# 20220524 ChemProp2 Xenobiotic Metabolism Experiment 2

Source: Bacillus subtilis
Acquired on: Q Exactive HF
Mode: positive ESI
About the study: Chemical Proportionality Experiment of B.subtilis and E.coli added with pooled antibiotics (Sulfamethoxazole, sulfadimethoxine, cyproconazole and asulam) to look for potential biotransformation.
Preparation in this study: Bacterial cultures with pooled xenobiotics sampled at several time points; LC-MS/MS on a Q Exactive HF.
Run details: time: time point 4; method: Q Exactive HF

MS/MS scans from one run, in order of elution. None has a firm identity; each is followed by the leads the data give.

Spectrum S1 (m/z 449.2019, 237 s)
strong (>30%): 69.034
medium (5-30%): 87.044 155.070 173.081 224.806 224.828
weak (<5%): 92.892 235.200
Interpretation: Likely CC(O)CC(=O)OC(C)CC(=O)OC(C)CC(=O)OC(C)CC(=O)OC(C)CC(=O)O (C20H32O11, [M+H]+). Likely class: Carboxylic acids and derivatives.
Peaks: 173.081 C8H13O4+; 155.070 C8H11O3+; 87.044 C4H7O2+; 69.034 C4H5O+
Chance of each structure for C20H32O11 [M+H]+: CC(O)CC(=O)OC(C)CC(=O)OC(C)CC(=O)OC(C)CC(=O)OC(C)CC(=O)O: 0.76; none of these: 0.24

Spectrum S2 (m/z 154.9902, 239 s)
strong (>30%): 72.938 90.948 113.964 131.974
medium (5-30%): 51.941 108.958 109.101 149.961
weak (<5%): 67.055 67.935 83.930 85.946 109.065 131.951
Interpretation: Reads as inorganic or metal-containing ion.

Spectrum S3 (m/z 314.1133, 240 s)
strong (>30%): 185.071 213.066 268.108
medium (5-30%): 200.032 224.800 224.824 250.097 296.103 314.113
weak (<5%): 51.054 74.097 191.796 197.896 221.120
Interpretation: Tentatively CC(O)C(NC(=O)c1cc2c(cn1)[nH]c1ccccc12)C(=O)O (C16H15N3O4, [M+H]+).
Peaks: 314.113 precursor; 296.103 C16H14N3O3+ loss of H2O; 268.108 C15H14N3O2+ loss of CH2O2; 213.066 C12H9N2O2+; 185.071 C11H9N2O+
Chance of each structure for C16H15N3O4 [M+H]+: CC(O)C(NC(=O)c1cc2c(cn1)[nH]c1ccccc12)C(=O)O: 0.64; none of these: 0.36

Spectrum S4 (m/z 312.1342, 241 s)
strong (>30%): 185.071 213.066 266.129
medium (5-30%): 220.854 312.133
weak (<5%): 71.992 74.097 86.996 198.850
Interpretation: Likely CC(C)C(NC(=O)c1cc2c(cn1)[nH]c1ccccc12)C(=O)O (C17H17N3O3, [M+H]+).
Peaks: 312.133 precursor; 266.129 C16H16N3O+ loss of CH2O2; 213.066 C12H9N2O2+ loss of C5H9NO; 185.071 C11H9N2O+
Chance of each structure for C17H17N3O3 [M+H]+: CC(C)C(NC(=O)c1cc2c(cn1)[nH]c1ccccc12)C(=O)O: 0.77; none of these: 0.23

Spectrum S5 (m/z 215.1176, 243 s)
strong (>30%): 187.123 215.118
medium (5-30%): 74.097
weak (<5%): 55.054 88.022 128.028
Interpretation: Ion C13H15N2O+, likely [M+H]+ of C13H14N2O; structure open.
Peaks: 215.118 precursor; 187.123 C12H15N2+ loss of CO; 55.054 C4H7+

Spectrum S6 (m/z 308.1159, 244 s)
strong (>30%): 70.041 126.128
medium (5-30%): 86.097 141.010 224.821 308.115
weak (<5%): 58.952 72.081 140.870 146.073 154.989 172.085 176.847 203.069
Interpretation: Ion C15H19ClN3O2+, likely [M+H]+ of C15H18ClN3O2; structure open.
Peaks: 308.115 precursor; 154.989 C7H4ClO2+; 141.010 C7H6ClO+; 126.128 C8H16N+; 86.097 C5H12N+

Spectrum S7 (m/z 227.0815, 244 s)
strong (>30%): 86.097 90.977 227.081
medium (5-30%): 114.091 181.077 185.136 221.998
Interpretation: Ion formula probably C13H11N2O2+. May be an in-source fragment.

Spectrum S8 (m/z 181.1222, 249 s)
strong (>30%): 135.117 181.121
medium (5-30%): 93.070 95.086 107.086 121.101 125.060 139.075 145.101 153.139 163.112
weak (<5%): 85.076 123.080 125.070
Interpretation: Tentatively Dihydroactinidiolide, CC1(C)CCCC2(C)OC(=O)C=C12 (C11H16O2, [M+H]+). Likely class: Benzofurans.
Peaks: 181.121 precursor; 163.112 C11H15O+ loss of H2O; 145.101 C11H13+ loss of 2 H2O; 139.075 C8H11O2+ loss of C3H6; 135.117 C10H15+ loss of CH2O2; 125.060 C7H9O2+ loss of C4H8; 123.080 C8H11O+ loss of C3H6O; 121.101 C9H13+ loss of C2H4O2; 107.086 C8H11+ loss of C3H6O2; 95.086 C7H11+ loss of C4H6O2; 93.070 C7H9+ loss of C4H8O2
Chance of each structure for C11H16O2 [M+H]+: Dihydroactinidiolide, CC1(C)CCCC2(C)OC(=O)C=C12: 0.58; 2-(3,3-dimethyl-2-bicyclo[2.2.1]heptanylidene)acetic acid, CC1(C)C(=CC(=O)O)C2CCC1C2: 0.03; none of these: 0.39

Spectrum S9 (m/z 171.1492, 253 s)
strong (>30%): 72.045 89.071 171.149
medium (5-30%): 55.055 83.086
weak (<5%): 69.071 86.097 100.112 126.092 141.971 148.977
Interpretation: Ion C9H19N2O+, likely [M+H]+ of C9H18N2O; structure open.
Peaks: 171.149 precursor; 89.071 C3H9N2O+ loss of C6H10; 86.097 C5H12N+ loss of C4H7NO; 83.086 C6H11+ loss of C3H8N2O; 72.045 C3H6NO+ loss of C6H13N; 55.055 C4H7+
Chance of each structure for C9H18N2O [M+H]+: 3-Cyclohexyl-1,1-dimethylurea, CN(C)C(=O)NC1CCCCC1: 0.28; none of these: 0.72

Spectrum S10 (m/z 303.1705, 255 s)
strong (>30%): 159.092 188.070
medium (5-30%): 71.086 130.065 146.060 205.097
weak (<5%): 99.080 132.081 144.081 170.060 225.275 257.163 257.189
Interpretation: Ion C17H23N2O3+, likely [M+H]+ of C17H22N2O3; structure open. Likely class: Carboxylic acids and derivatives.
Peaks: 205.097 C11H13N2O2+ loss of C6H10O; 188.070 C11H10NO2+; 159.092 C10H11N2+; 146.060 C9H8NO+; 144.081 C10H10N+; 130.065 C9H8N+; 71.086 C5H11+
Chance of each structure for C17H22N2O3 [M+H]+: 2-(hexanoylamino)-3-(1H-indol-3-yl)propanoic acid, CCCCCC(=O)NC(Cc1c[nH]c2ccccc12)C(=O)O (in silico): 0.09; 3-(1H-indol-3-yl)-2-(3-methylpentanoylamino)propanoic acid, CCC(C)CC(=O)NC(Cc1c[nH]c2ccccc12)C(=O)O: 0.08; CC(C)C(C)C(=O)NC(Cc1c[nH]c2ccccc12)C(=O)O: 0.07; none of these: 0.76

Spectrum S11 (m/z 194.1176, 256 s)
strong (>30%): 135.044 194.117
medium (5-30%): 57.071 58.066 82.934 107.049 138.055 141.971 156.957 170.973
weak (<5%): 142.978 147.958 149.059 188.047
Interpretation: Ion C11H16NO2+, likely [M+H]+ of C11H15NO2; structure open. This scan alone may not settle the call.
Peaks: 194.117 precursor; 149.059 C9H9O2+ loss of C2H7N; 138.055 C7H8NO2+ loss of C4H8; 135.044 C8H7O2+ loss of C3H9N; 107.049 C7H7O+ loss of C4H9NO; 58.066 C3H8N+; 57.071 C4H9+

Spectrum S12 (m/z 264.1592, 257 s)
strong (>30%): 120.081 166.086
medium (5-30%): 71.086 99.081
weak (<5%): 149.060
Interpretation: [M+H]+ of C15H21NO3; a weak lead is 2-(4-methylpentanoylamino)-3-phenylpropanoic acid, CC(C)CCC(=O)NC(Cc1ccccc1)C(=O)O or something close to it. Likely class: Carboxylic acids and derivatives.
Peaks: 166.086 C9H12NO2+ loss of C6H10O; 120.081 C8H10N+; 99.081 C6H11O+; 71.086 C5H11+
Chance of each structure for C15H21NO3 [M+H]+: Phe-C6:0, CCCCCC(=O)NC(Cc1ccccc1)C(=O)O: 0.10; 2-(4-methylpentanoylamino)-3-phenylpropanoic acid, CC(C)CCC(=O)NC(Cc1ccccc1)C(=O)O: 0.07; none of these: 0.83

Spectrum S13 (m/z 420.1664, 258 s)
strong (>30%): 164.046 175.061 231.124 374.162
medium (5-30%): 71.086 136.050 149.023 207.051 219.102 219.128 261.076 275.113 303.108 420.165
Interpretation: Ion C22H22N5O4+, likely [M+H]+ of C22H21N5O4; structure open. Likely class: Carboxylic acids and derivatives.
Peaks: 420.165 precursor; 374.162 C21H20N5O2+ loss of CH2O2; 303.108 C14H15N4O4+; 231.124 C12H15N4O+; 219.102 C13H15O3+; 207.051 C8H7N4O3+; 175.061 C8H7N4O+; 164.046 C7H6N3O2+; 149.023 C8H5O3+; 136.050 C6H6N3O+; 71.086 C5H11+

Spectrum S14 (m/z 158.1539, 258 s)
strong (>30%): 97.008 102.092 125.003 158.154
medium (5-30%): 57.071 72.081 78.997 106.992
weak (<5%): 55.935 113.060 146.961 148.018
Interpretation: Ion C9H20NO+, likely [M+H]+ of C9H19NO; structure open.

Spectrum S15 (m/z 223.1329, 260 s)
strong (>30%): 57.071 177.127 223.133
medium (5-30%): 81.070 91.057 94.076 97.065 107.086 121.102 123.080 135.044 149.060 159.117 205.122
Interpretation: Ion C13H19O3+, likely [M+H]+ of C13H18O3; structure open.
Peaks: 223.133 precursor; 205.122 C13H17O2+ loss of H2O; 177.127 C12H17O+ loss of CH2O2; 159.117 C12H15+ loss of CH2O2 + H2O; 149.060 C9H9O2+ loss of C4H10O; 135.044 C8H7O2+ loss of C5H12O; 123.080 C8H11O+; 121.102 C9H13+; 107.086 C8H11+; 97.065 C6H9O+; 81.070 C6H9+; 57.071 C4H9+

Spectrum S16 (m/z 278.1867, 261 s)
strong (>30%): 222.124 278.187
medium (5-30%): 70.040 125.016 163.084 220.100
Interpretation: Ion formula probably C15H24N3O2+. This scan alone may not settle the call.
Peaks: 278.187 precursor; 222.124 C11H16N3O2+ loss of C4H8

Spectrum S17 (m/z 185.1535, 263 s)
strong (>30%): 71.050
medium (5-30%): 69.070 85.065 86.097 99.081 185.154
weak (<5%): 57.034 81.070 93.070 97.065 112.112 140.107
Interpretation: Low-mass fragments fit 99.081 C6H11O+, 85.065 C5H9O+. No formula scored well. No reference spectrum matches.

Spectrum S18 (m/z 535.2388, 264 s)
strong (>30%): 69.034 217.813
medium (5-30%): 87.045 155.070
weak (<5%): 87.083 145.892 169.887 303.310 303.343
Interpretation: Likely CC(O)CC(=O)OC(C)CC(=O)OC(C)CC(=O)OC(C)CC(=O)OC(C)CC(=O)OC(C)CC(=O)O (C24H38O13, [M+H]+).
Peaks: 155.070 C8H11O3+; 87.045 C4H7O2+; 69.034 C4H5O+
Chance of each structure for C24H38O13 [M+H]+: CC(O)CC(=O)OC(C)CC(=O)OC(C)CC(=O)OC(C)CC(=O)OC(C)CC(=O)OC(C)CC(=O)O: 0.71; none of these: 0.29

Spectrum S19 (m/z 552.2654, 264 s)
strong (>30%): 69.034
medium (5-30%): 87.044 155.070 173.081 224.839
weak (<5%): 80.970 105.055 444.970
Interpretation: Likely CC(O)CC(=O)OC(C)CC(=O)OC(C)CC(=O)OC(C)CC(=O)OC(C)CC(=O)OC(C)CC(=O)O (C24H38O13, [M+NH4]+). Likely class: Carboxylic acids and derivatives.
Peaks: 173.081 C8H13O4+; 155.070 C8H11O3+; 105.055 C4H9O3+; 87.044 C4H7O2+; 69.034 C4H5O+
Chance of each structure for C24H38O13 [M+NH4]+: CC(O)CC(=O)OC(C)CC(=O)OC(C)CC(=O)OC(C)CC(=O)OC(C)CC(=O)OC(C)CC(=O)O: 0.78; none of these: 0.22

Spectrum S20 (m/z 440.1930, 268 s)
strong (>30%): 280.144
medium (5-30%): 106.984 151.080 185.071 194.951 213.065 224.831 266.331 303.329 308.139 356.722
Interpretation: Ion formula probably C22H26N5O5+. Likely class: Carboxylic acids and derivatives.
Peaks: 308.139 C18H18N3O2+; 280.144 C17H18N3O+; 213.065 C12H9N2O2+; 185.071 C11H9N2O+

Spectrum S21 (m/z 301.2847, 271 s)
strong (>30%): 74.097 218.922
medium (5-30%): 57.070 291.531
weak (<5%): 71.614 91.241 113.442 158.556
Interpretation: Ion formula probably C17H37N2O2+. This scan alone may not settle the call.
Peaks: 74.097 C4H12N+; 57.070 C4H9+

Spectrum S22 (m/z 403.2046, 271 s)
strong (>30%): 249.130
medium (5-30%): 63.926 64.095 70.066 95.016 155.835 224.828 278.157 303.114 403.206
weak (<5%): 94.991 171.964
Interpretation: Low-mass fragments fit 70.066 C4H8N+. Possible markers: 70.066 (proline immonium). Formula candidates: C22H31N2O3S+ 0.14. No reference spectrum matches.

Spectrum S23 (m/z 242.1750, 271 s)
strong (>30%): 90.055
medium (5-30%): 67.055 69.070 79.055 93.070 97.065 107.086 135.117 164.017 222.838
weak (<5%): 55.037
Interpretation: A weak lead: FA 10:1 amide of alanine, C13H23NO3, [M+H]+.
Peaks: 135.117 C10H15+; 107.086 C8H11+; 97.065 C6H9O+; 93.070 C7H9+; 90.055 C3H8NO2+; 79.055 C6H7+; 69.070 C5H9+; 67.055 C5H7+

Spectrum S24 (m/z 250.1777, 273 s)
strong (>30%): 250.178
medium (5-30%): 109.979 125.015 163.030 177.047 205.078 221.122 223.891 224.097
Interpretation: Ion formula C13H25NNaO2+; adduct and structure open. This ion alone may not settle the call.

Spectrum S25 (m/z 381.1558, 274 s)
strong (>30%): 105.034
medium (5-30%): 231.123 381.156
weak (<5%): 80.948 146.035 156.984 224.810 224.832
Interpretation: Ion formula probably C20H21N4O4+.
Peaks: 381.156 precursor; 146.035 C7H4N3O+; 105.034 C7H5O+
Chance of each structure for C20H20N4O4 [M+H]+: CCC(C)C(C(=O)O)N(C(=O)c1ccccc1)C(=O)c1cccc(N=[N+]=[N-])c1 (in silico): 0.12; none of these: 0.88

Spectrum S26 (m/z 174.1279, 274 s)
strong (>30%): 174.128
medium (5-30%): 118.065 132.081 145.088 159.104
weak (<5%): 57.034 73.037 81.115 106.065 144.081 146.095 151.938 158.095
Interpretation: Likely 2,2,4-Trimethyl-1,2-dihydroquinoline, CC1=CC(C)(C)Nc2ccccc21 (C12H15N, [M+H]+).
Peaks: 174.128 precursor; 159.104 C11H13N+•; 145.088 C10H11N+•; 144.081 C10H10N+ loss of C2H6; 132.081 C9H10N+ loss of C3H6; 118.065 C8H8N+ loss of C4H8; 106.065 C7H8N+ loss of C5H8
Chance of each structure for C12H15N [M+H]+: 2,2,4-Trimethyl-1,2-dihydroquinoline, CC1=CC(C)(C)Nc2ccccc21: 0.86; none of these: 0.14

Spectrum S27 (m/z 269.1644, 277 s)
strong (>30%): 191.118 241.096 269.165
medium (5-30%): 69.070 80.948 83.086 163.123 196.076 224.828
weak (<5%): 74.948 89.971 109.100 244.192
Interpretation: Ion formula probably C17H21N2O+.
Peaks: 269.165 precursor; 196.076 C13H10NO+ loss of C4H11N; 191.118 C11H15N2O+ loss of C6H6; 163.123 C10H15N2+; 83.086 C6H11+; 69.070 C5H9+

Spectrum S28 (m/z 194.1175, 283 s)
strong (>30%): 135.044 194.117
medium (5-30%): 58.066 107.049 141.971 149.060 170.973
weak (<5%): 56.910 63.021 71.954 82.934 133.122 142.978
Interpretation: Tentatively (4-carboxyphenyl)methyl-trimethylazanium, C[N+](C)(C)Cc1ccc(C(=O)O)cc1 (C11H16NO2, [M]+).
Peaks: 194.117 precursor; 149.060 C9H9O2+ loss of C2H7N; 135.044 C8H7O2+ loss of C3H9N; 107.049 C7H7O+ loss of C4H9NO; 58.066 C3H8N+
Chance of each structure for C11H16NO2 [M]+: (4-carboxyphenyl)methyl-trimethylazanium, C[N+](C)(C)Cc1ccc(C(=O)O)cc1: 0.55; (3-carboxyphenyl)methyl-trimethylazanium, C[N+](C)(C)Cc1cccc(C(=O)O)c1: 0.06; none of these: 0.39

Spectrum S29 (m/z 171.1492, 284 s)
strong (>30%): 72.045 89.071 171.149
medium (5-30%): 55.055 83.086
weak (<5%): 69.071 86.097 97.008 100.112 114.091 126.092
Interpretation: Ion C9H19N2O+, likely [M+H]+ of C9H18N2O; structure open.
Peaks: 171.149 precursor; 89.071 C3H9N2O+ loss of C6H10; 83.086 C6H11+ loss of C3H8N2O; 72.045 C3H6NO+ loss of C6H13N; 55.055 C4H7+
Chance of each structure for C9H18N2O [M+H]+: 3-Cyclohexyl-1,1-dimethylurea, CN(C)C(=O)NC1CCCCC1: 0.28; none of these: 0.72
